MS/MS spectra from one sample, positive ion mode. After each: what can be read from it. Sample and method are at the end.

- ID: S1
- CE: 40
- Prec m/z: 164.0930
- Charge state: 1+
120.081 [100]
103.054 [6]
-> Fragments with one fitting formula: 120.081 C8H10N+, 103.054 C8H7+. No confident formula. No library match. Eluted at 9.1 min.

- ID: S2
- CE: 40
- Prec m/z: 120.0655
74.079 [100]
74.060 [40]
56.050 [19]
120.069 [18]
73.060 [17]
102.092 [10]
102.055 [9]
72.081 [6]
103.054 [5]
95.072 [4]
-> The ion is C4H10NO3+. The spectrum may be mixed. Eluted at 12.9 min.

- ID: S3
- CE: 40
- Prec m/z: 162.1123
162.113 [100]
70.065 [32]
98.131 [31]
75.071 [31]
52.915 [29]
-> Tentative composition C7H16NO3+. Eluted at 6.9 min.

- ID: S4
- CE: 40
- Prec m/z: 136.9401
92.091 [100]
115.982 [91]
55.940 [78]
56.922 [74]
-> Likely inorganic or metal-containing ion. Eluted at 4.9 min.

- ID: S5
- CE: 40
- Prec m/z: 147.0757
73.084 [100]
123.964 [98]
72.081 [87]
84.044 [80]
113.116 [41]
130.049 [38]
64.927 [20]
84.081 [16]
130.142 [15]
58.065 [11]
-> The ion is C5H11N2O3+. A better scan would help confirm this. Much of the strong signal is not assigned to this ion. The spectrum may be mixed. Eluted at 10.7 min.

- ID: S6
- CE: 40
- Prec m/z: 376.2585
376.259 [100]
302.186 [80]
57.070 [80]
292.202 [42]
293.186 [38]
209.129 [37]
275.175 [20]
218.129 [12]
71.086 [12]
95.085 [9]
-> [M+H]+ of C21H33N3O3, probably CC(C)(C)C(=O)Nc1cc(NC(=O)C(C)(C)C)cc(NC(=O)C(C)(C)C)c1. Class: Benzene and substituted derivatives. Eluted at 3.5 min.
Chance of each structure for C21H33N3O3 [M+H]+: CC(C)(C)C(=O)Nc1cc(NC(=O)C(C)(C)C)cc(NC(=O)C(C)(C)C)c1 74%; something else 26%
Peaks: m/z 57.070 C4H9+ from *C(C)(C)C; m/z 71.086 C5H11+; m/z 95.085 C7H11+; m/z 209.129 C11H17N2O2+; m/z 218.129 C12H16N3O+; m/z 275.175 C16H23N2O2+ from *c1cc(NC(=O)C(C)(C)C)cc(NC(=O)C(C)(C)C)c1; m/z 292.202 C16H26N3O2+ from *Nc1cc(NC(=O)C(C)(C)C)cc(NC(=O)C(C)(C)C)c1; m/z 293.186 C16H25N2O3+ loss of C5H9N; m/z 302.186 C17H24N3O2+ loss of C4H10O; m/z 376.259 C21H34N3O3+ precursor

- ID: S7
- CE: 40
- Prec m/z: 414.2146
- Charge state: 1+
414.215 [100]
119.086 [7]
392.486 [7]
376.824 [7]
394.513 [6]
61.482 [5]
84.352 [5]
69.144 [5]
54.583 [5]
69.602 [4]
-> Tentative composition C21H33KN3O3+. This ion alone may not settle the call. Eluted at 3.5 min.

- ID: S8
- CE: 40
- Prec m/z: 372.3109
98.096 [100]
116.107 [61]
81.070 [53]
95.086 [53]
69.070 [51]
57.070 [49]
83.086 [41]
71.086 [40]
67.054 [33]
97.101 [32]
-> Tentative composition C21H42NO4+. This ion alone may not settle the call. Eluted at 3.6 min.
Peaks: m/z 57.070 C4H9+; m/z 67.054 C5H7+; m/z 69.070 C5H9+; m/z 71.086 C5H11+; m/z 81.070 C6H9+; m/z 83.086 C6H11+; m/z 95.086 C7H11+; m/z 97.101 C7H13+; m/z 98.096 C6H12N+; m/z 116.107 C6H14NO+

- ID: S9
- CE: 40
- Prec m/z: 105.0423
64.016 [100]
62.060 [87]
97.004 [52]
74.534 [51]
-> Tentative composition C4H6N2Na+. Much of the strong signal is not assigned to this ion. Eluted at 5.3 min.

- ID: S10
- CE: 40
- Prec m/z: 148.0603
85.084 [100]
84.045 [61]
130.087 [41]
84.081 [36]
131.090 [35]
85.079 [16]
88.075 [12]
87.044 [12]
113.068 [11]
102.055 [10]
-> The ion is C5H10NO4+. Much of the strong signal is not assigned to this ion. The spectrum may be mixed. Eluted at 13.5 min.

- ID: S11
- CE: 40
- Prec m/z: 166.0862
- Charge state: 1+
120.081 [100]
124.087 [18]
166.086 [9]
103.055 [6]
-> C9H12NO2+; most likely C9H11NO2 as [M+H]+. No structure assigned. Eluted at 13.9 min.
Chance of each structure for C9H11NO2 [M+H]+: Phenylalanine, NC(Cc1ccccc1)C(=O)O 34%; something else 66%
Peaks: m/z 103.055 C8H7+ loss of CH5NO2; m/z 120.081 C8H10N+ loss of CH2O2; m/z 166.086 C9H12NO2+ precursor

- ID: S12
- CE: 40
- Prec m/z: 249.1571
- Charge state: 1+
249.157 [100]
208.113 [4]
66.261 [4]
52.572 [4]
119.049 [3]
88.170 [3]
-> The ion is C12H22N2NaO2+. This ion alone may not settle the call. Eluted at 5.7 min.

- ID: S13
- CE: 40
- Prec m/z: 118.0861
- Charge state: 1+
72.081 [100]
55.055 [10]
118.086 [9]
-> The ion is C5H12NO2+. Class: Carboxylic acids and derivatives. Eluted at 8.0 min.
Peaks: m/z 55.055 C4H7+ loss of CH5NO2; m/z 72.081 C4H10N+ loss of CH2O2; m/z 118.086 C5H12NO2+ precursor

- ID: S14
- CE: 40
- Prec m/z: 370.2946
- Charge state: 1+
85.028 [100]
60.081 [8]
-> C21H40NO4+; most likely C21H40NO4 as [M]+. No structure assigned. Class: Fatty Acyls. Eluted at 5.7 min.
Peaks: m/z 60.081 C3H10N+; m/z 85.028 C4H5O2+

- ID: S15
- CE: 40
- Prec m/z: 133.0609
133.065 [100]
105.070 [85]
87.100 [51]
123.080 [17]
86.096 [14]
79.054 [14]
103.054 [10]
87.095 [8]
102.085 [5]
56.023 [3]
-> Fragments with one fitting formula: 79.054 C6H7+. No confident formula. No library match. The spectrum may be mixed. Eluted at 3.7 min.

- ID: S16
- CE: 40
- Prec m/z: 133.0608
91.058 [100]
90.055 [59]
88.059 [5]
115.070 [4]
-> The ion is C4H9N2O3+. Eluted at 8.7 min.

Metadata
Sample origin: Mus musculus
MS platform: Thermo Q Exactive Orbitrap
Run details: material: tumor interstitial fluid (pancreatic ductal adenocarcinoma); genotype: control (Arg1fl/fl); chromatography: HILIC; XBridge Amide (100 x 4.6mm,3.5um)
Dataset: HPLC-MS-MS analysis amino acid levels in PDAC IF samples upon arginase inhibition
